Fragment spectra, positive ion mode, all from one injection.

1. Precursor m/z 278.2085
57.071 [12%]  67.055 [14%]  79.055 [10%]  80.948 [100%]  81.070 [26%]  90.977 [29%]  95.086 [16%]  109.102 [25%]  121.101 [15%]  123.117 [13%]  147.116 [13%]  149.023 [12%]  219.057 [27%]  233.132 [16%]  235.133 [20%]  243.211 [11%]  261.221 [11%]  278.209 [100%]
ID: The ion is C15H29NNaO2+. Another ion of the same compound would help confirm this. Observed at 4.8 min.

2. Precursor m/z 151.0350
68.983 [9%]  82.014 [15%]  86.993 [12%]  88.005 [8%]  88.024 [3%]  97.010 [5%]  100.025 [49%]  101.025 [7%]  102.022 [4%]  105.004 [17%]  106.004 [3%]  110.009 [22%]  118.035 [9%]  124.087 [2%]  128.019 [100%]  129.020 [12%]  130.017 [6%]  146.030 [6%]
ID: Likely magnesium adduct ion: MgC5H7N2O2+. Observed at 4.8 min.

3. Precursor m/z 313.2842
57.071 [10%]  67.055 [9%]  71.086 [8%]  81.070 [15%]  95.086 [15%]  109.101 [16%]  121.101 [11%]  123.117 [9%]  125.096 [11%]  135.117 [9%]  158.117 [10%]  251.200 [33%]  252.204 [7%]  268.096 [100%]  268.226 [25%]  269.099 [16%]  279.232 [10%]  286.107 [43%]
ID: Ion formula probably C18H37N2O2+. Another ion of the same compound would help confirm this. Some main peaks are unassigned, so the spectrum may be mixed. Observed at 4.8 min.

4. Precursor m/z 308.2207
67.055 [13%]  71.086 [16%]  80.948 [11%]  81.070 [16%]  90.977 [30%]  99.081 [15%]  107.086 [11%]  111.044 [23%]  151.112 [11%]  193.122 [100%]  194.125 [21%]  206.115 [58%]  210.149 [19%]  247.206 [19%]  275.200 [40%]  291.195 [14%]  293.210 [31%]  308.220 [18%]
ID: Ion formula probably C18H30NO3+. This scan alone may not settle the call. Observed at 4.8 min.

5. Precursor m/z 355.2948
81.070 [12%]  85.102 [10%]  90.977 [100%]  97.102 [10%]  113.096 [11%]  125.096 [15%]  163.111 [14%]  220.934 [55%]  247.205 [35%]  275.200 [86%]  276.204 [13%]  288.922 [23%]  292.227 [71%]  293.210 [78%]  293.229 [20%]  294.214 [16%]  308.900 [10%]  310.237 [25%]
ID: Ion formula probably C20H39N2O3+. Another ion of the same compound would help confirm this. Some main peaks are unassigned, so the spectrum may be mixed. Observed at 4.8 min.

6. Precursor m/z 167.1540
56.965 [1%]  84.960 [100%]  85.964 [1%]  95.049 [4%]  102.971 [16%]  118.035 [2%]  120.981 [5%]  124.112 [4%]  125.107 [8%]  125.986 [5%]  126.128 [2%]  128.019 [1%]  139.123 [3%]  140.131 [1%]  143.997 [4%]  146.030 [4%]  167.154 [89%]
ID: Ion formula probably C10H19N2+. This spectrum alone may not be enough to confirm it. Some main peaks are unassigned, so the spectrum may be mixed. Observed at 4.9 min.

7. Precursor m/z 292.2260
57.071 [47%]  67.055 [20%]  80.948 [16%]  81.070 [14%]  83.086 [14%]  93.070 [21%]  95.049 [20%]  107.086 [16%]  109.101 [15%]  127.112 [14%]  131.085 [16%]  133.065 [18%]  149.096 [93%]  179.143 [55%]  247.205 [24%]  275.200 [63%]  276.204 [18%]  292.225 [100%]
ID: Losses from the precursor: NH3 to 275.200, CH3NO to 247.205. Low-mass fragments fit 149.096 C10H13O+, 131.085 C10H11+, 107.086 C8H11+, 95.049 C6H7O+, 93.070 C7H9+. Observed at 4.9 min.

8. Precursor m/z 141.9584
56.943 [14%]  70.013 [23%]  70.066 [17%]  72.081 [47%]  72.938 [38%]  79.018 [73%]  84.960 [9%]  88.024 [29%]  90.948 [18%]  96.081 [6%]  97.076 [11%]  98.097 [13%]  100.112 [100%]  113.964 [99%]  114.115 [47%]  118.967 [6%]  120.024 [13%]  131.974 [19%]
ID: Likely iron adduct ion: FeC3H4NO2+. This scan alone may not settle the call. Observed at 4.9 min.

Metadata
Acquired on: Q Exactive
Study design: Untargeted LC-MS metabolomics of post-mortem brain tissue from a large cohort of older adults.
Run type: standard
Material: standard mix
Title: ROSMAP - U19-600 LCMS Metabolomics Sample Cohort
